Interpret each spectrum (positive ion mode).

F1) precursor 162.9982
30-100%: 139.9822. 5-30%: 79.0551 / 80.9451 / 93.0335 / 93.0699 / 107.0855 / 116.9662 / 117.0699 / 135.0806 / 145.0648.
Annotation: Likely inorganic or metal-containing ion. This scan alone may not settle the call. Retention time: 107 s.

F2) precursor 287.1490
30-100%: 113.0597 [C6H9O2+]. 5-30%: 69.0337 [C4H5O+] / 118.0651 / 165.0547 / 191.0370 / 227.0140 / 245.0240 / 269.0247 / 269.0814. 0-5%: 177.1030.
Annotation: [M+H]+ of C14H22O6; best candidate, uncertain: C=C(C)C(=O)OCCOCCOCCOC(=O)C(=C)C. Retention time: 107 s.
Chance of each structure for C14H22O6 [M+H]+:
- C=C(C)C(=O)OCCOCCOCCOC(=O)C(=C)C 62%
- other 38%

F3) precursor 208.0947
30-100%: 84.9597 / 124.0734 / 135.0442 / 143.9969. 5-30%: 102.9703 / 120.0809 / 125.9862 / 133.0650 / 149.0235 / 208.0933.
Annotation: Tentative composition C9H15NNaO3+. Another ion of the same compound would help confirm this. Some main peaks are unassigned, so the spectrum may be mixed. Retention time: 108 s.

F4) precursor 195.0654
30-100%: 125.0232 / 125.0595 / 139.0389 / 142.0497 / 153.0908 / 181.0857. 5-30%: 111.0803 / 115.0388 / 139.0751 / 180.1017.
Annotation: C10H11O4+; most likely C10H10O4 as [M+H]+. No structure assigned. Some main peaks are unassigned, so the spectrum may be mixed. Retention time: 109 s.

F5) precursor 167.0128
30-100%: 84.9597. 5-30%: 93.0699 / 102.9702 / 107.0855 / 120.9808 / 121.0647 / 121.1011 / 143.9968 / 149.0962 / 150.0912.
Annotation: Likely calcium adduct ion: CaC5H7N2O2+. This scan alone may not settle the call. Retention time: 112 s.

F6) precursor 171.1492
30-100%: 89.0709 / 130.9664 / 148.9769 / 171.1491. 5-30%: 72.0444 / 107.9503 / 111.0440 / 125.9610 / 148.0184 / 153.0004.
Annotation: Tentative composition C9H19N2O+. Some main peaks are unassigned, so the spectrum may be mixed. Retention time: 112 s.

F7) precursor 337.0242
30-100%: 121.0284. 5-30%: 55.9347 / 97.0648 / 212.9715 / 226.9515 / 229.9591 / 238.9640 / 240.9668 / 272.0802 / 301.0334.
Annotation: Likely iron adduct ion: FeC13H15NO6+. This scan alone may not settle the call. Retention time: 113 s.

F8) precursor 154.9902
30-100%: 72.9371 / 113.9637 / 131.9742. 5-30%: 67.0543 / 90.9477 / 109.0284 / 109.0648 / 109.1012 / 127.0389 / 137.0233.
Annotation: Likely iron adduct ion: FeC4H7N2O+. Retention time: 113 s.

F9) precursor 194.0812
30-100%: 137.0597 [C8H9O2+] / 178.0861. 5-30%: 81.0699 [C6H9+] / 95.0491 [C6H7O+] / 97.0284 [C5H5O2+] / 109.0648 [C7H9O+] / 113.9636 / 131.9742 / 150.0912 [C9H12NO+] / 179.0701.
Annotation: The ion is C10H12NO3+. Retention time: 114 s.

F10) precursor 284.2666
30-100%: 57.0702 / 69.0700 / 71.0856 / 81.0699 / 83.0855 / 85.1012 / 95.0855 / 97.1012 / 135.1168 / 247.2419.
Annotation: Tentative composition C18H35O2+. The selected precursor is its M+1 isotope peak. Retention time: 114 s.

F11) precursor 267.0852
30-100%: 69.0699 [C5H9+] / 81.0699 [C6H9+] / 95.0855 [C7H11+] / 136.0618 / 189.0549 [C11H9O3+] / 203.0707 [C12H11O3+] / 227.0907 / 231.0651 [C13H11O4+] / 245.0475 / 249.0755 [C13H13O5+].
Annotation: Tentative composition C13H15O6+. This scan alone may not settle the call. Retention time: 115 s.

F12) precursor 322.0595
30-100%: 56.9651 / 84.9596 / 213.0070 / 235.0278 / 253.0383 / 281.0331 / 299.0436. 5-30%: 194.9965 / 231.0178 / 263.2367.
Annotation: Likely calcium adduct ion: CaC13H16NO6+. Retention time: 117 s.

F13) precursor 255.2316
30-100%: 57.0702 [C4H9+] / 69.0700 [C5H9+] / 71.0856 [C5H11+] / 81.0699 [C6H9+] / 83.0855 [C6H11+] / 88.0757 / 95.0856 [C7H11+] / 97.1012 [C7H13+] / 135.1170 [C10H15+] / 219.2105 [C16H27+].
Annotation: The ion is C16H31O2+. Class: Fatty Acyls. Retention time: 117 s.

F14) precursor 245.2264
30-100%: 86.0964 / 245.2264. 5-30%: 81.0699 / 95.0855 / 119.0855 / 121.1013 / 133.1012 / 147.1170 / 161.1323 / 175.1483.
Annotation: By mass alone: 161.1323 C12H17+, 147.1170 C11H15+, 133.1012 C10H13+, 121.1013 C9H13+, 119.0855 C9H11+, 95.0855 C7H11+, 81.0699 C6H9+. No confident formula. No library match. Retention time: 119 s.

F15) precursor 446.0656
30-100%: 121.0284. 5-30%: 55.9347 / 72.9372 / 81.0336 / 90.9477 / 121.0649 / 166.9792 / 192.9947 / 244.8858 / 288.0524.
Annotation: By mass alone: 121.0649 C8H9O+, 81.0336 C5H5O+. Ranked ion formulas (unconfirmed): C19H16N3O8S+ (score 0.28, explains 69%). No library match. Retention time: 119 s.

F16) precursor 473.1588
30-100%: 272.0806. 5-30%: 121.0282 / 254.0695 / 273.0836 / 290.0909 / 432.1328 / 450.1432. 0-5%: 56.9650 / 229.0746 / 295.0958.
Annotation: Ranked ion formulas (unconfirmed): C20H29N2O9S+ (score 0.25, explains 84%). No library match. Retention time: 121 s.

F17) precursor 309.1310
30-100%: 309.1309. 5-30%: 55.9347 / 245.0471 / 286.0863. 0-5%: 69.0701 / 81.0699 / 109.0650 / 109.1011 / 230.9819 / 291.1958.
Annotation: The ion is C14H22NaO6+. This scan alone may not settle the call. Retention time: 121 s.

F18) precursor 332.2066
30-100%: 95.0492 [C6H7O+] / 109.1012 [C8H13+] / 123.0439 [C7H7O2+] / 135.1167 [C10H15+] / 141.0547 [C7H9O3+] / 149.0597 [C9H9O2+] / 191.1797 [C14H23+] / 268.0488 / 291.0652 / 313.2160.
Annotation: C16H30NO6+; most likely C16H26O6 as [M+NH4]+. No structure assigned. Retention time: 122 s.

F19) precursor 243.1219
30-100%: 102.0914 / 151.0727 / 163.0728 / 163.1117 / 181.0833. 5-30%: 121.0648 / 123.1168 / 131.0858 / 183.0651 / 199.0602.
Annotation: Tentative composition C12H19O5+. Another ion of the same compound would help confirm this. Retention time: 124 s.

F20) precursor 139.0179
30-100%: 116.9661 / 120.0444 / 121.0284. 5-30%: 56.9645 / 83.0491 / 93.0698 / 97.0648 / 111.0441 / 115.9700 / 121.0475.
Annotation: No confident formula. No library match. Retention time: 124 s.

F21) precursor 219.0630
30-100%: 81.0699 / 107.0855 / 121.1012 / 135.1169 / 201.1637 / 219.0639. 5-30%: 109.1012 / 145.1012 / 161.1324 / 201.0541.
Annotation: Tentative composition C10H12NaO4+. This scan alone may not settle the call. Retention time: 124 s.

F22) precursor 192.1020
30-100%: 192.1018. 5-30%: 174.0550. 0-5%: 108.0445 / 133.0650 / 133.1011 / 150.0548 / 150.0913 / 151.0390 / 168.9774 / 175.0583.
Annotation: The ion is C11H14NO2+. This scan alone may not settle the call. Retention time: 126 s.

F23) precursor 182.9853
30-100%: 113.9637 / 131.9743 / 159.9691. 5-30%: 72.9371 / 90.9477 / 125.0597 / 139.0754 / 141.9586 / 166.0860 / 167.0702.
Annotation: Likely iron adduct ion: FeC5H7N2O2+. This scan alone may not settle the call. Retention time: 127 s.

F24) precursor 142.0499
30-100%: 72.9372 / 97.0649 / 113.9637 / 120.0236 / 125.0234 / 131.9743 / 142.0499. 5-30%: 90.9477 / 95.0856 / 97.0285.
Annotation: Neutral losses: NH3 to 125.0234, CH3NO to 97.0285. By mass alone: 125.0234 C6H5O3+, 97.0285 C5H5O2+. No confident formula. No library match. Retention time: 127 s.

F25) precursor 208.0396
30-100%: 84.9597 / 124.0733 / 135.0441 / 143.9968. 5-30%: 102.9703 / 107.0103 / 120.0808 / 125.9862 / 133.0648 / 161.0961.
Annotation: Likely inorganic or metal-containing ion. This scan alone may not settle the call. Retention time: 129 s.

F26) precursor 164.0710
30-100%: 123.0442 [C7H7O2+] / 164.0704 [C9H10NO2+ precursor]. 5-30%: 79.0543 [C6H7+] / 91.0543 [C7H7+] / 93.0699 [C7H9+] / 105.0700 [C8H9+] / 117.0699 / 119.0856 / 139.9823 / 147.0441 [C9H7O2+].
Annotation: Tentative composition C9H10NO2+. Retention time: 131 s.

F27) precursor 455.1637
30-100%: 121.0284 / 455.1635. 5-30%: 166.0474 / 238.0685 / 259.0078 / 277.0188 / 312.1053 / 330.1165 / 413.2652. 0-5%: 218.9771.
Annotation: Ranked ion formulas (unconfirmed): C18H28N2NaO10+ (score 0.35, explains 84%). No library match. Retention time: 133 s.

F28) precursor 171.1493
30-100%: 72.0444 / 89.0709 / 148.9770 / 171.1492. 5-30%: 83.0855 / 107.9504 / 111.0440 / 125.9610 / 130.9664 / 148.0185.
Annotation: Tentative composition C9H19N2O+. Retention time: 133 s.

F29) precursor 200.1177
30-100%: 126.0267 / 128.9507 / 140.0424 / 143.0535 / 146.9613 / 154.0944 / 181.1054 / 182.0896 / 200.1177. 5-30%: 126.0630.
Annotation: No confident formula. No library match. Retention time: 134 s.

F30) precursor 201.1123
30-100%: 57.0702 [C4H9+] / 95.0855 [C7H11+] / 119.0855 [C9H11+] / 137.0962 [C9H13O+] / 148.0519 / 155.0962 / 155.1069 [C9H15O2+] / 157.0573 / 165.0911 [C10H13O2+] / 183.1040.
Annotation: C10H17O4+; most likely C10H16O4 as [M+H]+. No structure assigned. Retention time: 135 s.

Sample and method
Source: Alternaria
Instrument: Q Exactive
Time: 3 weeks
Extract: ethyl acetate
Material: fungal culture extract
Method: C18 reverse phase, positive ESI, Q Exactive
Project: Chemical and Genetic Fungal Diversity
MassIVE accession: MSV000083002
